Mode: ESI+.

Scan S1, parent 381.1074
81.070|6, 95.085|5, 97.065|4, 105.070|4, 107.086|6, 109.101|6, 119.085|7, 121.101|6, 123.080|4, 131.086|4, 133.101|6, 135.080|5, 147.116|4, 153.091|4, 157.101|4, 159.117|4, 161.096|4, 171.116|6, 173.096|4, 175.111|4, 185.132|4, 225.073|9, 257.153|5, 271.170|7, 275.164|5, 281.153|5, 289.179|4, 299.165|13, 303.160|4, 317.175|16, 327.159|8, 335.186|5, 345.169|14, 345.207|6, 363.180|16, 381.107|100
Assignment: By mass alone: 171.116 C13H15+, 159.117 C12H15+, 157.101 C12H13+, 147.116 C11H15+, 135.080 C9H11O+, 133.101 C10H13+, 131.086 C10H11+, 123.080 C8H11O+, 121.101 C9H13+, 119.085 C9H11+, 109.101 C8H13+, 107.086 C8H11+, 105.070 C8H9+, 97.065 C6H9O+, 95.085 C7H11+, 81.070 C6H9+. RT 7.1 min.

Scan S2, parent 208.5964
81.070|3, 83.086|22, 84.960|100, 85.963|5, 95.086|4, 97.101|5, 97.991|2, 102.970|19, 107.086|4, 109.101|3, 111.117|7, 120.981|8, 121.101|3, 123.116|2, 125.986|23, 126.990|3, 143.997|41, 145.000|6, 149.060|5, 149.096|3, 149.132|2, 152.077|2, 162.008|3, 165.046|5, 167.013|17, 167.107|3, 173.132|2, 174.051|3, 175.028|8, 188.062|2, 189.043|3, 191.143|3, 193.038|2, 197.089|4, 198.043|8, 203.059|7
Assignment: No confident match or formula. RT 8.4 min.

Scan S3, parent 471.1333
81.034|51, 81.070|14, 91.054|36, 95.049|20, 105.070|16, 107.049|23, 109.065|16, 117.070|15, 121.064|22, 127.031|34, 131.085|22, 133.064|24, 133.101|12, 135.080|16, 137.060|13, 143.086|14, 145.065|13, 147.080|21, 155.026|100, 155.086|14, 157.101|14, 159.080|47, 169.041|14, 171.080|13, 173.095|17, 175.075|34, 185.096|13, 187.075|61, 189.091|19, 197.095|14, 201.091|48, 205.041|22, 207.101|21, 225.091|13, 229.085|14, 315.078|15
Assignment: Candidate ion formulas, none certain: C21H29O8P2+ (100% of fragment height). The first would be C21H28O8P2 as [M+H]+. If C21H29O8P2+: peaks explained: 315.078 C17H16O4P+, 229.085 C14H13O3+, 225.091 C15H13O2+, 207.101 C12H15O3+, 201.091 C13H13O2+, 197.095 C14H13O+, 189.091 C12H13O2+, 187.075 C12H11O2+, 185.096 C13H13O+, 175.075 C11H11O2+, 173.095 C12H13O+, 171.080 C12H11O+, 159.080 C11H11O+, 157.101 C12H13+, 155.086 C12H11+, 147.080 C10H11O+, 145.065 C10H9O+, 143.086 C11H11+, 137.060 C8H9O2+, 135.080 C9H11O+, 133.101 C10H13+, 133.064 C9H9O+, 131.085 C10H11+, 121.064 C8H9O+, 117.070 C9H9+, 109.065 C7H9O+, 107.049 C7H7O+, 105.070 C8H9+, 95.049 C6H7O+, 91.054 C7H7+, 81.070 C6H9+, 81.034 C5H5O+. RT 8.1 min.

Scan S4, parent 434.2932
79.054|4 C6H7+, 81.070|14 C6H9+, 83.049|4 C5H7O+, 83.086|9 C6H11+, 93.070|5 C7H9+, 95.085|19 C7H11+, 97.065|4, 97.101|11 C7H13+, 107.085|11 C8H11+, 108.011|4, 109.094|4, 109.101|17 C8H13+, 111.080|4, 111.117|6 C8H15+, 119.085|4 C9H11+, 121.101|8 C9H13+, 123.116|13 C9H15+, 126.022|100 C2H8NO3S+, 131.085|4 C10H11+, 133.101|7 C10H13+, 135.080|4, 135.117|5 C10H15+, 137.132|5 C10H17+, 149.132|5 C11H17+, 157.100|4 C12H13+, 159.081|5 C11H11O+, 161.132|4 C12H17+, 163.111|4, 273.257|6 C20H33+ (C2H11NO5S lost), 278.141|5 C12H24NO4S+ (C10H20O lost), 291.269|12, 334.204|5 C16H32NO4S+ (C6H12O lost), 399.220|6, 416.213|4, 416.285|21, 417.230|4
Assignment: Tentatively the lipid FA 20:1;O amide of taurine (C22H43NO5S, [M+H]+). RT 7.7 min.

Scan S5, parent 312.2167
81.070|7 C6H9+, 85.028|100 C4H5O2+, 93.070|8 C7H9+, 95.049|7 C6H7O+, 95.086|9 C7H11+, 107.086|11 C8H11+, 109.101|20 C8H13+, 111.044|7 C6H7O2+, 112.112|10 C7H14N+, 119.086|8 C9H11+ (C8H19NO4 lost), 121.101|8 C9H13+ (C8H17NO4 lost), 123.081|7 C8H11O+ (C9H19NO3 lost), 133.101|14 C10H13+ (C7H17NO4 lost), 135.117|8 C10H15+ (C7H15NO4 lost), 151.112|9 C10H15O+ (C7H15NO3 lost), 174.073|8, 180.139|8 C11H18NO+ (C6H12O3 lost), 189.127|7, 191.106|11, 205.091|9, 207.138|7 C13H19O2+ (C4H11NO2 lost), 209.117|30 C12H17O3+ (C5H13NO lost), 213.128|8 C15H17O+ (C2H13NO3 lost), 227.104|66, 231.138|13 C15H19O2+ (C2H11NO2 lost), 235.133|7 C14H19O3+ (C3H11NO lost), 249.148|18 C15H21O3+ (C2H9NO lost), 253.144|8, 259.134|11, 267.158|32 C15H23O4+ (C2H7N lost), 271.131|10, 277.144|32, 277.180|12 C17H25O3+ (H2O + NH3 lost), 294.175|7, 295.153|24, 312.218|84 precursor
Assignment: Composition C17H30NO4+; not identified further. Class: Fatty Acyls. A better scan would help confirm this. RT 6.8 min.

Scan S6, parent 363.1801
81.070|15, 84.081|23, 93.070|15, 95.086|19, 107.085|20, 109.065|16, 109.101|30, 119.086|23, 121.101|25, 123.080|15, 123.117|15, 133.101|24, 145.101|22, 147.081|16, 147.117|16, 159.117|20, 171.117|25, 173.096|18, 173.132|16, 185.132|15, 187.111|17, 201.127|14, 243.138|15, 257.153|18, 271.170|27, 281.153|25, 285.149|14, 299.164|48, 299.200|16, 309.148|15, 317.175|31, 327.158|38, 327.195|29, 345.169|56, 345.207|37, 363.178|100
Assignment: Precursor loses H2O to 345.169, 2 H2O to 327.158, CH2O2 to 317.175, CH2O2 + H2O to 299.164. By mass alone: 173.132 C13H17+, 173.096 C12H13O+, 171.117 C13H15+, 159.117 C12H15+, 147.117 C11H15+, 145.101 C11H13+, 133.101 C10H13+, 123.117 C9H15+, 123.080 C8H11O+, 121.101 C9H13+, 119.086 C9H11+, 109.101 C8H13+, 109.065 C7H9O+, 107.085 C8H11+, 95.086 C7H11+, 93.070 C7H9+, 84.081 C5H10N+, 81.070 C6H9+. Commonly read as 84.081 (lysine or pipecolate immonium), though other structures fit. RT 7.8 min.

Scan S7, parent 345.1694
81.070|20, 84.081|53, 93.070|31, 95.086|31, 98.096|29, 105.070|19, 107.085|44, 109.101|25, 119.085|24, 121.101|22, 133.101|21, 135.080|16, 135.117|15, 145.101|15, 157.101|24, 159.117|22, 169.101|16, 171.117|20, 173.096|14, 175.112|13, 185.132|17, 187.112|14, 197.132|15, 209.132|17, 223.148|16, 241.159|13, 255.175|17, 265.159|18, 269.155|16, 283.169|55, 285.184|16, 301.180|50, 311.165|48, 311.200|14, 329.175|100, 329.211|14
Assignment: Precursor loses CO2 to 301.180. By mass alone: 171.117 C13H15+, 169.101 C13H13+, 159.117 C12H15+, 157.101 C12H13+, 145.101 C11H13+, 135.117 C10H15+, 135.080 C9H11O+, 133.101 C10H13+, 121.101 C9H13+, 119.085 C9H11+, 109.101 C8H13+, 107.085 C8H11+, 105.070 C8H9+, 98.096 C6H12N+, 95.086 C7H11+, 93.070 C7H9+, 84.081 C5H10N+, 81.070 C6H9+. Commonly read as 84.081 (lysine or pipecolate immonium), though other structures fit. RT 7.7 min.

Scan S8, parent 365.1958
81.070|20 C6H9+, 95.086|29 C7H11+, 105.070|22 C8H9+, 107.085|26 C8H11+, 109.065|19 C7H9O+, 109.101|22 C8H13+, 119.085|33 C9H11+, 121.101|20 C9H13+, 123.081|18 C8H11O+, 133.102|22 C10H13+, 145.101|21 C11H13+, 149.096|19 C10H13O+, 157.102|17 C12H13+, 159.117|23 C12H15+, 171.116|23 C13H15+ (C7H14O6 lost), 173.132|18 C13H17+ (C7H12O6 lost), 185.133|22 C14H17+ (C6H12O6 lost), 213.128|17, 227.144|16, 229.122|22 C15H17O2+ (C5H12O4 lost), 241.160|17, 255.175|17 C18H23O+ (C2H6O5 lost), 259.170|17 C17H23O2+ (C3H6O4 lost), 273.186|21, 283.170|47 C19H23O2+ (CH6O4 lost), 287.165|25 C18H23O3+ (C2H6O3 lost), 301.144|26, 301.180|57 C19H25O3+ (CH2O2 + H2O lost), 304.105|24, 305.176|25, 311.165|38, 319.191|27 C19H27O4+ (CH2O2 lost), 329.176|70, 347.148|19, 347.186|83, 365.194|100 precursor
Assignment: Likely formula C20H28O6 ([M+H]+, ion C20H29O6+). A better scan would help confirm this. RT 6.9 min.
Possible structures for C20H28O6 [M+H]+ (probability): Amarolide, CC1CC(O)C(=O)C2(C)C1CC1OC(=O)CC3C(C)C(=O)C(O)C2C13C (0.07) | Penioxalicin, C=C1CC2OC(=O)C(C)C2C(C)(CC(=O)O)C1CCC(C)=C(C)C(=O)O (0.06) | other (0.87)

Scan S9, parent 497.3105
81.070|12 C6H9+, 83.049|11 C5H7O+, 85.065|7 C5H9O+, 91.054|4 C7H7+, 93.070|16 C7H9+, 95.049|20 C6H7O+, 95.085|8 C7H11+, 105.070|6 C8H9+, 107.085|19 C8H11+, 109.065|14 C7H9O+, 109.101|100 C8H13+, 119.085|5 C9H11+, 121.101|12 C9H13+, 123.117|10 C9H15+, 127.075|7 C7H11O2+, 133.101|7 C10H13+, 135.081|11 C9H11O+, 135.117|6 C10H15+, 137.060|5 C8H9O2+, 145.101|8 C11H13+, 151.112|11 C10H15O+, 153.091|5 C9H13O2+, 155.070|16 C8H11O3+, 157.101|4 C12H13+, 159.117|8 C12H15+, 161.095|5, 161.133|6 C12H17+, 171.116|5 C13H15+, 175.111|5 C12H15O+, 187.111|5 C13H15O+, 193.159|16 C13H21O+, 201.127|5 C14H17O+, 229.122|7 C15H17O2+, 247.132|5 C15H19O3+, 285.186|5, 303.195|4 C19H27O3+ (C8H18O5 lost)
Assignment: Likely formula C27H44O8 ([M+H]+, ion C27H45O8+). RT 8.1 min.

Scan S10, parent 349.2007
81.070|17 C6H9+, 93.070|16 C7H9+, 95.049|16 C6H7O+, 95.086|20 C7H11+, 97.065|14 C6H9O+, 105.070|16 C8H9+, 107.085|21 C8H11+, 109.065|17 C7H9O+, 109.101|31 C8H13+, 119.086|18 C9H11+, 121.101|19 C9H13+, 123.117|15 C9H15+, 133.101|24 C10H13+, 135.080|21 C9H11O+, 145.101|21 C11H13+, 147.117|18 C11H15+, 149.096|16 C10H13O+, 157.101|21 C12H13+ (C8H16O5 lost), 159.117|20 C12H15+ (C8H14O5 lost), 161.096|15 C11H13O+ (C9H16O4 lost), 171.117|15 C13H15+ (C7H14O5 lost), 183.117|15 C14H15+ (C6H14O5 lost), 203.107|18 C13H15O2+ (C7H14O3 lost), 225.164|16 C17H21+ (C3H8O5 lost), 229.123|14 C15H17O2+ (C5H12O3 lost), 257.190|14 C18H25O+ (C2H4O4 lost), 267.175|29 C19H23O+ (CH6O4 lost), 271.169|23 C18H23O2+ (C2H6O3 lost), 285.184|62 C19H25O2+ (CH2O2 + H2O lost), 289.180|14 C18H25O3+ (C2H4O2 lost), 295.169|24 C20H23O2+ (3 H2O lost), 303.195|23 C19H27O3+ (CH2O2 lost), 313.181|60, 313.217|16, 331.190|90 C20H27O4+ (H2O lost), 349.200|100 precursor
Assignment: Likely formula C20H28O5 ([M+H]+, ion C20H29O5+). RT 8.2 min.

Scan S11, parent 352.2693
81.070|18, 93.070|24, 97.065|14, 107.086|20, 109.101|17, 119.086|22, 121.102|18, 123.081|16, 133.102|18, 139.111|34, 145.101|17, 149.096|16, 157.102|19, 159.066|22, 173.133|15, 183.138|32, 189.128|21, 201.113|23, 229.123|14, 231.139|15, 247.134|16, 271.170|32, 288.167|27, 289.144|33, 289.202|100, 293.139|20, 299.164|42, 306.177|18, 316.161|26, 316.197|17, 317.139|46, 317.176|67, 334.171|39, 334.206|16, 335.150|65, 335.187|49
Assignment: Ion formula probably C17H38NO6+. This spectrum alone may not be enough to confirm it. Some main peaks are unassigned, so the spectrum may be mixed. RT 6.4 min.

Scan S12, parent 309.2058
81.070|14 C6H9+, 85.065|21 C5H9O+, 93.070|13 C7H9+, 95.085|20 C7H11+, 105.070|11 C8H9+, 107.086|15 C8H11+, 109.065|12 C7H9O+, 109.101|100 C8H13+, 111.080|32 C7H11O+ (C11H18O3 lost), 119.086|20 C9H11+ (C9H18O4 lost), 121.101|23 C9H13+ (C9H16O4 lost), 123.080|10 C8H11O+ (C10H18O3 lost), 133.101|13 C10H13+ (C8H16O4 lost), 135.080|11 C9H11O+ (C9H18O3 lost), 137.096|15 C9H13O+ (C9H16O3 lost), 149.096|13 C10H13O+ (C8H16O3 lost), 157.101|14 C12H13+ (C6H16O4 lost), 159.117|16 C12H15+ (C6H14O4 lost), 161.096|11 C11H13O+ (C7H16O3 lost), 165.091|11 C10H13O2+ (C8H16O2 lost), 171.117|11, 173.132|11 C13H17+ (C5H12O4 lost), 175.112|10 C12H15O+ (C6H14O3 lost), 185.132|14, 189.127|13 C13H17O+ (C5H12O3 lost), 199.148|11 C15H19+ (C3H10O4 lost), 227.143|21 C16H19O+ (C2H10O3 lost), 231.138|12 C15H19O2+ (C3H10O2 lost), 245.153|53 C16H21O2+ (C2H8O2 lost), 263.164|41 C16H23O3+ (C2H6O lost), 264.160|16, 273.148|25, 273.182|18, 291.159|44, 291.195|27 C18H27O3+ (H2O lost), 309.205|21 precursor
Assignment: Ion formula probably C18H29O4+. RT 6.6 min.

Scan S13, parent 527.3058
83.086|7 C6H11+, 89.060|14 C4H9O2+, 93.070|2, 95.086|4, 99.044|4 C5H7O2+, 107.085|3, 111.081|3, 121.101|2, 133.086|7 C6H13O3+, 133.101|2, 157.086|3, 183.101|8 C10H15O3+, 201.112|100 C10H17O4+, 245.138|18 C12H21O5+, 289.164|13 C14H25O6+, 333.190|6 C16H29O7+ (C8H18O5 lost)
Assignment: Likely O=C(CCCCCCC(=O)OCCOCCOCCOCCO)OCCOCCOCCOCCO (C24H46O12, [M+H]+). RT 6.1 min.
Possible structures for C24H46O12 [M+H]+ (probability): O=C(CCCCCCC(=O)OCCOCCOCCOCCO)OCCOCCOCCOCCO (0.73) | other (0.27)

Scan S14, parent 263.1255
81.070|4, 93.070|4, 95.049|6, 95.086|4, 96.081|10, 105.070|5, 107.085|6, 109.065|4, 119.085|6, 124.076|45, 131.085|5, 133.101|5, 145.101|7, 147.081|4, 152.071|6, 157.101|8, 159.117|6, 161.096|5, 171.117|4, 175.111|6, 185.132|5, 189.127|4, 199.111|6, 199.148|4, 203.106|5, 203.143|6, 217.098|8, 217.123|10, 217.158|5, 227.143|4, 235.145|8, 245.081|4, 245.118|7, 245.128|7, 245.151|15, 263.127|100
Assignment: By mass alone: 133.101 C10H13+, 131.085 C10H11+, 124.076 C7H10NO+, 119.085 C9H11+, 109.065 C7H9O+, 107.085 C8H11+, 105.070 C8H9+, 96.081 C6H10N+, 95.086 C7H11+, 95.049 C6H7O+, 93.070 C7H9+, 81.070 C6H9+. RT 6.0 min.

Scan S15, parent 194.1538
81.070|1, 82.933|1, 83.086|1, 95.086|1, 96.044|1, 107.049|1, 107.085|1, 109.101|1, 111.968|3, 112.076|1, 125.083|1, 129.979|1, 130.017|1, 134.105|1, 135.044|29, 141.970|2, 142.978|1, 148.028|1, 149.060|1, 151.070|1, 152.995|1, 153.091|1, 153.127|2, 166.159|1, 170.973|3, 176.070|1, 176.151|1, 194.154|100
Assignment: Ion formula probably C12H20NO+. RT 8.0 min.

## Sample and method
Source given for the study: environmental samples
MS platform: Q Exactive
Preparation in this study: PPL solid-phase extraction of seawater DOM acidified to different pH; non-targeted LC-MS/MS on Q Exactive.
Setting: coastal pier, seawater
Treatment: sample pH 6 before extraction
Material: seawater dissolved organic matter
Extract: PPL solid-phase extraction at pH 6
Data set: Non-targted LC-MS/MS of SIO Pier DOM samples pH-opti
Repository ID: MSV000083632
